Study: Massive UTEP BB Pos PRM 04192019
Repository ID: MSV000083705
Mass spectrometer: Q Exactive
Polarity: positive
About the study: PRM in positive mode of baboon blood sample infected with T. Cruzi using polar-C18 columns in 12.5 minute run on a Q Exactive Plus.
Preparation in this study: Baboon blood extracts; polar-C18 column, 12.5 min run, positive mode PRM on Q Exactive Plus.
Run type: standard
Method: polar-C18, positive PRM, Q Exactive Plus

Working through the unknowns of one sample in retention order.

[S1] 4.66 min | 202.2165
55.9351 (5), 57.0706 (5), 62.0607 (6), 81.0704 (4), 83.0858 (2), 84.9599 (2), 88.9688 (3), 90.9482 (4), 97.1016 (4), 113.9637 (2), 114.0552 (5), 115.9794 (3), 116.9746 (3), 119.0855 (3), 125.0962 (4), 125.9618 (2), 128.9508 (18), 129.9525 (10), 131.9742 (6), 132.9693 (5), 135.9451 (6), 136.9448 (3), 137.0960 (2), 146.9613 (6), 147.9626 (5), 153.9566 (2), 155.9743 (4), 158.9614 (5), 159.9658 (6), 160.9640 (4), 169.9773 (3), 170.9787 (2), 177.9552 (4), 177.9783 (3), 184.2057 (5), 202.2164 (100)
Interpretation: Likely formula C12H27NO ([M+H]+, ion C12H28NO+).

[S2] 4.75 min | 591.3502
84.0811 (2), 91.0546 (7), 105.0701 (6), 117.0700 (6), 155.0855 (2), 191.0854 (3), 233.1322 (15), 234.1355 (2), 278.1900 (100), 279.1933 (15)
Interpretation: Low-mass fragments fit 117.0700 C9H9+, 105.0701 C8H9+, 91.0546 C7H7+.

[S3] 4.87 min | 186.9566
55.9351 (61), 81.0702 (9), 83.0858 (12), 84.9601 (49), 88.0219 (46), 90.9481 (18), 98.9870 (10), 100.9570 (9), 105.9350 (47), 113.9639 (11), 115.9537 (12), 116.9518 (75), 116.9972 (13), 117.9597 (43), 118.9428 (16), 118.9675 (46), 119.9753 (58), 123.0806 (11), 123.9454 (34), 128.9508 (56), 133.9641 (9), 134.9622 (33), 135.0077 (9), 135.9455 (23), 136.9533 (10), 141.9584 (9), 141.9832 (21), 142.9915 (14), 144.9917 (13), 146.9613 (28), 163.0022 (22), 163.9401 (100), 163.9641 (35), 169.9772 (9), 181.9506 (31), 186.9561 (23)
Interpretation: Likely inorganic or metal-containing ion.
